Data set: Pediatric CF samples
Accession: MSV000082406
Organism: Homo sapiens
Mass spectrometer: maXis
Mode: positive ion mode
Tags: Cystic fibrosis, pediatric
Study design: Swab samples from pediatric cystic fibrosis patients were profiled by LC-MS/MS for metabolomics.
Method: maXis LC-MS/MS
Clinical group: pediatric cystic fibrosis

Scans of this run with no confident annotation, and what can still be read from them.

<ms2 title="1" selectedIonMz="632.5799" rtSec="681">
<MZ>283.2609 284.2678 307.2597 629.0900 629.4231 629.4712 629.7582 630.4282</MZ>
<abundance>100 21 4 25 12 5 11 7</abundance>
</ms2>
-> Ion formula probably C37H78NO6+.
Peaks:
283.2609: C18H35O2+
Ranked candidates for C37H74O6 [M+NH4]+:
0.49 CCCCCCCCCCCCCCCC(=O)OCCOCCOCCOCCOCCCCCCCCCCCCC
0.51 none of these

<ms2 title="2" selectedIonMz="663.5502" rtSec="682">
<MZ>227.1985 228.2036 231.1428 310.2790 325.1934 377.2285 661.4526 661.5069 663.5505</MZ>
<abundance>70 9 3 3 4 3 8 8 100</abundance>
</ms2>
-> Ion formula probably C41H75O6+. This scan alone may not settle the call.

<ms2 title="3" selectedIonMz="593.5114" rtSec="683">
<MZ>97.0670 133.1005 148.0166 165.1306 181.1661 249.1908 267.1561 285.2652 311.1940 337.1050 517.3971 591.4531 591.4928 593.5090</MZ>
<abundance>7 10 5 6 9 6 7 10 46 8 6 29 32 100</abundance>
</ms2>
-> Ion formula probably C35H70NaO5+. Another ion of the same compound would help confirm this.

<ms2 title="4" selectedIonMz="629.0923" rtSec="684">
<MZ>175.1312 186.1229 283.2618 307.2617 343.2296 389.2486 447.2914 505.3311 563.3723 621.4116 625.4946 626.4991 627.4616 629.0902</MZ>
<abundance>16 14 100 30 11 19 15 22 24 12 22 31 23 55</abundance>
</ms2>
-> No formula scored well. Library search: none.

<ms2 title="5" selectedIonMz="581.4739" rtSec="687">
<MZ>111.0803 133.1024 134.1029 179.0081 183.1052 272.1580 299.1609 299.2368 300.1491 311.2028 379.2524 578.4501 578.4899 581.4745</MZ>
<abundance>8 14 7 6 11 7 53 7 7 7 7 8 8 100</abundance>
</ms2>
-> Composition C33H66NaO6+; not identified further. Another ion of the same compound would help confirm this.

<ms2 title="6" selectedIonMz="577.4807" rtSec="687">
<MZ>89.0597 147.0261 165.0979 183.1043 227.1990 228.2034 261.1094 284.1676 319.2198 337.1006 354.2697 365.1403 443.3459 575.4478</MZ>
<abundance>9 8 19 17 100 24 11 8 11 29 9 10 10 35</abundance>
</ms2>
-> Ion formula probably C36H65O5+.

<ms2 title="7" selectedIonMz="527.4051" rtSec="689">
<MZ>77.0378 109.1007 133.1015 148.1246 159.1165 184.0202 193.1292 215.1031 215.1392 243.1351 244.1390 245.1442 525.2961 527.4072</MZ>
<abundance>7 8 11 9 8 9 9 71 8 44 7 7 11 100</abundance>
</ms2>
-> Ion formula probably C29H55N2O6+. This scan alone may not settle the call.
Peaks:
527.4072: C29H55N2O6+ (precursor)
215.1392: C10H19N2O3+
215.1031: C9H15N2O4+
159.1165: C12H15+
148.1246: C11H16+•
133.1015: C10H13+
109.1007: C8H13+
77.0378: C6H5+

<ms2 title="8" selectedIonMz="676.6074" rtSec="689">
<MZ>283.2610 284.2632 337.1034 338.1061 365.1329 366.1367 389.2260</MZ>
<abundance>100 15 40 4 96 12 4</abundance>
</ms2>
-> Likely CCCCCCCCCCCCCCCC(=O)OCCOCCOCCOCCOCCOCCCCCCCCCCCCC or a close isomer (C39H78O7, [M+NH4]+).

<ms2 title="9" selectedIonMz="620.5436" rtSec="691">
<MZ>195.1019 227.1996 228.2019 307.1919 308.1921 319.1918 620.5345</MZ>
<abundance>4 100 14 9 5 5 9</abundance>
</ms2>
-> [M+NH4]+ of C35H70O7; a weak lead is CCCCCCCCCCCCCOCCOCCOCCOCCOCCOC(=O)CCCCCCCCCCC or something close to it.
Peaks:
227.1996: C14H27O2+
195.1019: C11H15O3+
Ranked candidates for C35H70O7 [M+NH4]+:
0.56 CCCCCCCCCCCCCOCCOCCOCCOCCOCCOC(=O)CCCCCCCCCCC
0.44 none of these

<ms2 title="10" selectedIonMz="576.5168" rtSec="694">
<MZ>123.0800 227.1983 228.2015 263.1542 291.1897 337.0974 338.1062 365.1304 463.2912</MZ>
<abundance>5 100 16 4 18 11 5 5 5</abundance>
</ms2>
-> Composition C33H70NO6+; not identified further. This scan alone may not settle the call. Some main peaks are unassigned, so the spectrum may be mixed.

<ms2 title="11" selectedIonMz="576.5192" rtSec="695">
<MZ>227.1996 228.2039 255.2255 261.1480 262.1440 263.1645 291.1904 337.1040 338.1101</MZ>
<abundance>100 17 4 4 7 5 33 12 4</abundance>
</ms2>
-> Ion C33H70NO6+, likely [M+NH4]+ of C33H66O6; structure open. Likely class: Fatty Acyls.
Peaks:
227.1996: C14H27O2+
Ranked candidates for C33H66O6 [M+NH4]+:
0.51 2-[2-[2-(2-tridecoxyethoxy)ethoxy]ethoxy]ethyl dodecanoate, CCCCCCCCCCCCCOCCOCCOCCOCCOC(=O)CCCCCCCCCCC
0.49 none of these

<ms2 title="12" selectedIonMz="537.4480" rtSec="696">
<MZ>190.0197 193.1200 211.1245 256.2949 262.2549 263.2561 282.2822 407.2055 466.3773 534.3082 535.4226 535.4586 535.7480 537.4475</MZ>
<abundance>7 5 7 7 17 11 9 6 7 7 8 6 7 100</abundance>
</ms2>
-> Composition C31H62NaO5+; not identified further. Another ion of the same compound would help confirm this.

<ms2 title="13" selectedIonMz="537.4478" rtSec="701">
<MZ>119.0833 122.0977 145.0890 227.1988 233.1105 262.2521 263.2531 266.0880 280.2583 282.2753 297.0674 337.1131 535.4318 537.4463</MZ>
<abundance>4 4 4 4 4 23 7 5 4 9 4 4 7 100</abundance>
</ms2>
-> Composition C31H62NaO5+; not identified further. Another ion of the same compound would help confirm this.

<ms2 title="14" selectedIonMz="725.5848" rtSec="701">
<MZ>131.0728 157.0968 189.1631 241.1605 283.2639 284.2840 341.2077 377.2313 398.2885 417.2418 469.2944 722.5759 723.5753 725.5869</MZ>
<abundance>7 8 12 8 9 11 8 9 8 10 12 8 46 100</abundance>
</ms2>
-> Fragments with one fitting formula: 157.0968 C7H13N2O2+. No formula scored well. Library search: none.

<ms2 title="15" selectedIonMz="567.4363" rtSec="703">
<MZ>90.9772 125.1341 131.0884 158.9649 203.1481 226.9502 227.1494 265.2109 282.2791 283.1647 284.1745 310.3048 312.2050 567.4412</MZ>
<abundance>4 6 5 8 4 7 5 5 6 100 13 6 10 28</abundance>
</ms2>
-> Ion formula probably C37H59O4+. This scan alone may not settle the call. Some main peaks are unassigned, so the spectrum may be mixed.

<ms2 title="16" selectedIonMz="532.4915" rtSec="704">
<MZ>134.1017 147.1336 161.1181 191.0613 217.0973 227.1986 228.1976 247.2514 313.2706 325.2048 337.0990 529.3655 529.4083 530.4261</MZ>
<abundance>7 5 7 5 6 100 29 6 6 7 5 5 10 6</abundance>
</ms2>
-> Composition C31H66NO5+; not identified further. This scan alone may not settle the call.

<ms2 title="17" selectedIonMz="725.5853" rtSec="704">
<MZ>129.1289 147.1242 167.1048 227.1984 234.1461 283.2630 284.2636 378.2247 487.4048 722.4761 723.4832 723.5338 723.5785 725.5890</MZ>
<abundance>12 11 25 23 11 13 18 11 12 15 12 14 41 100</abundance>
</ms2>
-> Fragments with one fitting formula: 147.1242 C5H15N4O+. No formula scored well. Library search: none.

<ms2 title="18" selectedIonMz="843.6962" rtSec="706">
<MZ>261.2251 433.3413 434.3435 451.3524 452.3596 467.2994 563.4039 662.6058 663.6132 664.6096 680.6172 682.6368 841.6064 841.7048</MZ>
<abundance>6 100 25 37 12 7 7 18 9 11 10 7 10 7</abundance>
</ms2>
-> Ion formula probably C58H92NaO2+.
Peaks:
664.6096: C44H81NaO2+•
452.3596: C29H49NaO2+•
451.3524: C29H48NaO2+
433.3413: C29H46NaO+

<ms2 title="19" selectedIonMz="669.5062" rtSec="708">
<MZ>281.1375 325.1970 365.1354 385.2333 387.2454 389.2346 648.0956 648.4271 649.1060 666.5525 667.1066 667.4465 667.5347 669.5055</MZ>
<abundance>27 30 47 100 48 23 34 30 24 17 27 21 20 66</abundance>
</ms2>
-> Ion formula probably C42H69O6+. This scan alone may not settle the call. Some main peaks are unassigned, so the spectrum may be mixed.

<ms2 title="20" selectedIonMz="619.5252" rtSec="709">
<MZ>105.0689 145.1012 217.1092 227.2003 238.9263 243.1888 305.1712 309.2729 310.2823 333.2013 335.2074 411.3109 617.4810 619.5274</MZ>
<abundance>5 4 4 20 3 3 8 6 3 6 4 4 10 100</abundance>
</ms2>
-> Ion formula probably C39H71O5+. This scan alone may not settle the call.

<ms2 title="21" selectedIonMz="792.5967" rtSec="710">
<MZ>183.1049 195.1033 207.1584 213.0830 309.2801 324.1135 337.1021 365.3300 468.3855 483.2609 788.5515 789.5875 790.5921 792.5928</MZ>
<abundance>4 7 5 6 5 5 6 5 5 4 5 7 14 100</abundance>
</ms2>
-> Composition C44H83NNaO9+; not identified further. Another ion of the same compound would help confirm this.

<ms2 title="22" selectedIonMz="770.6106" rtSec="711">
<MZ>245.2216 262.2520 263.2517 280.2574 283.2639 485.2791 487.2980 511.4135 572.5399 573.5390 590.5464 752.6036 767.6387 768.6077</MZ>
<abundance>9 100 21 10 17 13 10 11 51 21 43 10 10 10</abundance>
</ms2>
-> Ion C44H84NO9+, likely [M+H]+ of C44H83NO9; structure open.
Peaks:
752.6036: C44H82NO8+ (loss of H2O)
590.5464: C38H72NO3+ (loss of C6H12O6)
573.5390: C42H69+ (loss of C2H15NO9)
572.5399: C38H70NO2+ (loss of C6H14O7)
262.2520: C18H32N+

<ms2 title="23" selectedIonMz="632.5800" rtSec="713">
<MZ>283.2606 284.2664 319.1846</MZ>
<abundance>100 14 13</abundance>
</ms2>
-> Composition C37H78NO6+; not identified further. This scan alone may not settle the call.

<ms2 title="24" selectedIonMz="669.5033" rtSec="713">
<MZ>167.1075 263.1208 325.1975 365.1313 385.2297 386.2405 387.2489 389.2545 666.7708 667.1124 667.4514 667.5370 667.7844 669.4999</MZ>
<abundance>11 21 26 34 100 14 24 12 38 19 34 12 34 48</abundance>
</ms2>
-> Ion formula probably C42H69O6+. This scan alone may not settle the call. Some main peaks are unassigned, so the spectrum may be mixed.

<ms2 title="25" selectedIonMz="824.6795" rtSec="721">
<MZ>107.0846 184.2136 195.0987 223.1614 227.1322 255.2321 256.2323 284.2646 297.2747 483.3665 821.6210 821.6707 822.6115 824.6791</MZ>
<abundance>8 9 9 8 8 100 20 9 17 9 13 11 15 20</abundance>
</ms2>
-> Fragments with one fitting formula: 107.0846 C8H11+. No formula scored well. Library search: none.

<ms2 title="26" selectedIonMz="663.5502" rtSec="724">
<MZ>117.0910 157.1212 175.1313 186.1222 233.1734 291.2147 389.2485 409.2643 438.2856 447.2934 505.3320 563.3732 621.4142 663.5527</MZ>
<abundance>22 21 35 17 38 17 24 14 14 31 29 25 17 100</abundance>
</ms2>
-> Ion formula probably C41H75O6+. This scan alone may not settle the call.

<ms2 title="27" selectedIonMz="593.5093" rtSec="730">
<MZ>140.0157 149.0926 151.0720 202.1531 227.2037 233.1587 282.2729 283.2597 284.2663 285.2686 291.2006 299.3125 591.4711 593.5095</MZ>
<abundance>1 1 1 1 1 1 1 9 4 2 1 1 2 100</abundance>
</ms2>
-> Ion formula probably C35H70NaO5+. Another ion of the same compound would help confirm this.

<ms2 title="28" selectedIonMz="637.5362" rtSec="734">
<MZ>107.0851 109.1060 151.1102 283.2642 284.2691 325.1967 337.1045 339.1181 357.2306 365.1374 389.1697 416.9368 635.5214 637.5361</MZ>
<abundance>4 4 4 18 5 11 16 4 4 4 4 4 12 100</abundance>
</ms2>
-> Ion formula probably C39H73O6+. This scan alone may not settle the call.

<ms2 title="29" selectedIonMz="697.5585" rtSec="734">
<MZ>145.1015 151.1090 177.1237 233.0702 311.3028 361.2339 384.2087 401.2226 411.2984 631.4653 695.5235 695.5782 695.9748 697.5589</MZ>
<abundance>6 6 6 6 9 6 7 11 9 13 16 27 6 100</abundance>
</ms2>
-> Fragments with one fitting formula: 145.1015 C11H13+. No formula scored well. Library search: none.
